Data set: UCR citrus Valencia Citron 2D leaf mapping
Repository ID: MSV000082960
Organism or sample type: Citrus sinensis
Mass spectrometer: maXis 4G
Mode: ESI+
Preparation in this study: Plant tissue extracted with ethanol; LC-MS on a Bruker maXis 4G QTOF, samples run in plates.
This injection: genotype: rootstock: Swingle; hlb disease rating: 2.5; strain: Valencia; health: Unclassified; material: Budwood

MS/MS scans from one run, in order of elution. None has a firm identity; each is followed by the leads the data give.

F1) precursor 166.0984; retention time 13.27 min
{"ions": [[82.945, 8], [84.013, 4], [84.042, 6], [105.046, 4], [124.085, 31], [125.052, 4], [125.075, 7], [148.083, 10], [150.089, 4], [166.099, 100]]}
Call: Ion formula probably C8H12N3O+. This scan alone may not settle the call.

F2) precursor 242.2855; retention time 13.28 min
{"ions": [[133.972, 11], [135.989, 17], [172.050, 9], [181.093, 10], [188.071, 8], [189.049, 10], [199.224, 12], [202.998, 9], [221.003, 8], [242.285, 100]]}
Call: Ion formula probably C16H36N+. This scan alone may not settle the call.

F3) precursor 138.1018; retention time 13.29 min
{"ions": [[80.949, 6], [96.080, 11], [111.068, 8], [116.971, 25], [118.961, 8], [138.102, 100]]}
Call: Composition C7H12N3+; not identified further. This scan alone may not settle the call.

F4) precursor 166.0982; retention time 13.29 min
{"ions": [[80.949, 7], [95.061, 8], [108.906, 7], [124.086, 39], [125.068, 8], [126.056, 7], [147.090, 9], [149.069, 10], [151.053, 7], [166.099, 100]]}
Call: Composition C8H12N3O+; not identified further. This scan alone may not settle the call.

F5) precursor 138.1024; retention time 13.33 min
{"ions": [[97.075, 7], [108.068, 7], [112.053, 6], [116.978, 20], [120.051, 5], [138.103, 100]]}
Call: Ion formula probably C7H12N3+.

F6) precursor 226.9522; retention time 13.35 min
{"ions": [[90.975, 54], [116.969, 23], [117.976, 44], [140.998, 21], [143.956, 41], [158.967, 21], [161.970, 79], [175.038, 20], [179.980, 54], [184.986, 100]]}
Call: Likely inorganic or metal-containing ion.

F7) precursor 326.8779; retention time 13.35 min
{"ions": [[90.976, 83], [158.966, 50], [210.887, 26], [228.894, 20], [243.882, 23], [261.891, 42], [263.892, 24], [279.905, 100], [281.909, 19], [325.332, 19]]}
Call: Likely inorganic or metal-containing ion. This scan alone may not settle the call.

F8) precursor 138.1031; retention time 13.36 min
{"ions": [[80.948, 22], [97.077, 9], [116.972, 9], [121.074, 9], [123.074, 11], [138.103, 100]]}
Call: Ion formula probably C7H12N3+.

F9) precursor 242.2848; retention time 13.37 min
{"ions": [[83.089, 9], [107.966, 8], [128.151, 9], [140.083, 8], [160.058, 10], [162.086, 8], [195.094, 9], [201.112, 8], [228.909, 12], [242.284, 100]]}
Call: Ion formula probably C16H36N+. This scan alone may not settle the call.

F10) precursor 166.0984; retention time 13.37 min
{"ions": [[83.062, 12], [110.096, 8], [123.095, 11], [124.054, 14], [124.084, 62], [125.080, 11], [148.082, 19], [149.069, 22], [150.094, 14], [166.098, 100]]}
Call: Composition C8H12N3O+; not identified further. This scan alone may not settle the call.

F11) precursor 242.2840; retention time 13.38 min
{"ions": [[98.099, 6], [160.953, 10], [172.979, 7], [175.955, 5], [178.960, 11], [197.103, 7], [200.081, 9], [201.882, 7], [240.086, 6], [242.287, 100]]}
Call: Ion formula probably C16H36N+.

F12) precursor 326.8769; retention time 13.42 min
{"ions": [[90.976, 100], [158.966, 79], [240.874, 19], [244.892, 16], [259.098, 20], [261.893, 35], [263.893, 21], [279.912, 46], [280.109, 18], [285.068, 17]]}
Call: Likely inorganic or metal-containing ion. This scan alone may not settle the call.

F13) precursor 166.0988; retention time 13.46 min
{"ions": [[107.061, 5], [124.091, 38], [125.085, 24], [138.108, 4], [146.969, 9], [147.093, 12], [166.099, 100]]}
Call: Ion formula probably C8H12N3O+. This scan alone may not settle the call.

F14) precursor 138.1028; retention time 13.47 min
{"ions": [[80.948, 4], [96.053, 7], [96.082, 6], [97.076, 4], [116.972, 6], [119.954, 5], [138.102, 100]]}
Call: Ion formula probably C7H12N3+. This scan alone may not settle the call.

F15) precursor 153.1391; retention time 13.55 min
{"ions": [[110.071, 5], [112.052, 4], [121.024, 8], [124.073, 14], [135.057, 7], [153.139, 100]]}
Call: Ion formula probably C9H17N2+. This scan alone may not settle the call.

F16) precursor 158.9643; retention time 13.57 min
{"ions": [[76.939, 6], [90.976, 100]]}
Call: Probably not a sample metabolite as such: salt cluster ion, C2H2O4Na3+. This scan alone may not settle the call.

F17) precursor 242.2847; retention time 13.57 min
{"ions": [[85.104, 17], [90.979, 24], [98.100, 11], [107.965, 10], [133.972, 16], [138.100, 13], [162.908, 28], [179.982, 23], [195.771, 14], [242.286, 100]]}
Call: Ion formula probably C16H36N+. Some main peaks are unassigned, so the spectrum may be mixed.

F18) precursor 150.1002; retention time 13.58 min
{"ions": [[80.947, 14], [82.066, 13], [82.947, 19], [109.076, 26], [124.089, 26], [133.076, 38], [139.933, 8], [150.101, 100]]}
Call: Low-mass fragments fit 82.066 C5H8N+. No confident formula. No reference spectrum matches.

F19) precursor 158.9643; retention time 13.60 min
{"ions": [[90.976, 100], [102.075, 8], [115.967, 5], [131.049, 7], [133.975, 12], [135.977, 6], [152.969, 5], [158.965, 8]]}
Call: Probably not a sample metabolite as such: salt cluster ion, C2H2O4Na3+. This scan alone may not settle the call.

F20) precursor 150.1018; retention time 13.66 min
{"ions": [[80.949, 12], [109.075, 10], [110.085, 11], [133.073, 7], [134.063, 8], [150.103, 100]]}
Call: Ion formula probably C8H12N3+.

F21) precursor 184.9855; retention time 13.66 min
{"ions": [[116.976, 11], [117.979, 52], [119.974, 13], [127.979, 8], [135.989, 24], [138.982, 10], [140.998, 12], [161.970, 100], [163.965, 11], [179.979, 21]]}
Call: Likely inorganic or metal-containing ion.

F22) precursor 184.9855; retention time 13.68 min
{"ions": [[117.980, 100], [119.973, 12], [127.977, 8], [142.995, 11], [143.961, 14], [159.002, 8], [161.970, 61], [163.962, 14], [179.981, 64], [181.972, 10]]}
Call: Likely inorganic or metal-containing ion.

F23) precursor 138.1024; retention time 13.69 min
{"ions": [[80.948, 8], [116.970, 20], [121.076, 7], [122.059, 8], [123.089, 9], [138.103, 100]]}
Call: Ion formula probably C7H12N3+.

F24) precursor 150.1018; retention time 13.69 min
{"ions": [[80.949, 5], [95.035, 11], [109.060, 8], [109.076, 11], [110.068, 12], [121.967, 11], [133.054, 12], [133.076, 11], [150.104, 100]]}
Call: Composition C8H12N3+; not identified further. This scan alone may not settle the call.

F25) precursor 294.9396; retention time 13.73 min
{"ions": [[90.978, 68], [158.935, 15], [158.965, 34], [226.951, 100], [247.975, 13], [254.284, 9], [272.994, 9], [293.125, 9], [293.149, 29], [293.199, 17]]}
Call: Likely inorganic or metal-containing ion.

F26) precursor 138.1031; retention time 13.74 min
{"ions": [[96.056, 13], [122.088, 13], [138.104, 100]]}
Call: Ion C7H12N3+, likely [M+H]+ of C7H11N3; structure open. This scan alone may not settle the call.
Peak formulas, by exact mass: m/z 96.056 C4H6N3+ (C3H6 lost); m/z 138.104 precursor
Structure candidates for C7H11N3 [M+H]+, most likely first: Isaxonine, CC(C)Nc1ncccn1 (29%); something else (71%)

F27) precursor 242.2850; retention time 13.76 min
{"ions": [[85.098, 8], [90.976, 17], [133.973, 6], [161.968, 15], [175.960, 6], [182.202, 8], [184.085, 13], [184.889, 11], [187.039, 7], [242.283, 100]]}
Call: Ion formula probably C16H36N+. This scan alone may not settle the call.

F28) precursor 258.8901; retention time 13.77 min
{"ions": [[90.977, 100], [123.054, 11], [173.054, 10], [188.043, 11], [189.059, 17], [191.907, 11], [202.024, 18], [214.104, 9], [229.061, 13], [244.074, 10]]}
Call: Likely inorganic or metal-containing ion. This scan alone may not settle the call.

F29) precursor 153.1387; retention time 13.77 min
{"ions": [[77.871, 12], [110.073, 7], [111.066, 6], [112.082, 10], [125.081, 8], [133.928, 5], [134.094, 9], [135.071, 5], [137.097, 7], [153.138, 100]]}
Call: Ion formula probably C9H17N2+. This scan alone may not settle the call.

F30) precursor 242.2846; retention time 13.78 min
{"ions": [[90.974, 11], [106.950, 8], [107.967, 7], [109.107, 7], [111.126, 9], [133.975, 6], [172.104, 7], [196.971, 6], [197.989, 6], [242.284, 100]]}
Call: Ion formula probably C16H36N+.

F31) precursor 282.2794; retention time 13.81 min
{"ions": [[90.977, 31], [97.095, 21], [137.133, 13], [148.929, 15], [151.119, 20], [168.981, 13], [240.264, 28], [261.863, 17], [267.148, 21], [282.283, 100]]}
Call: Low-mass fragments fit 137.133 C10H17+. No confident formula. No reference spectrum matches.

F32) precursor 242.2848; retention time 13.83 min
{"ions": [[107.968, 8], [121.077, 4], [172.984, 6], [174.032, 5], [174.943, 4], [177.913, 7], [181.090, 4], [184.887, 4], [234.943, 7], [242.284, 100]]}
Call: Ion formula probably C16H36N+. This scan alone may not settle the call.

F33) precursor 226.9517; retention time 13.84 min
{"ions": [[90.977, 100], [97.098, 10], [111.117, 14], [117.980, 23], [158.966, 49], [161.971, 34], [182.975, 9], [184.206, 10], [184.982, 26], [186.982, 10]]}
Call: Likely inorganic or metal-containing ion.

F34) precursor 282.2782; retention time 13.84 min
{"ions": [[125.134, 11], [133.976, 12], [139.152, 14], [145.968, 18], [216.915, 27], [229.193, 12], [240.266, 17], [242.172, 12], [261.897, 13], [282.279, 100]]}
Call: Composition C18H36NO+; not identified further. This scan alone may not settle the call.
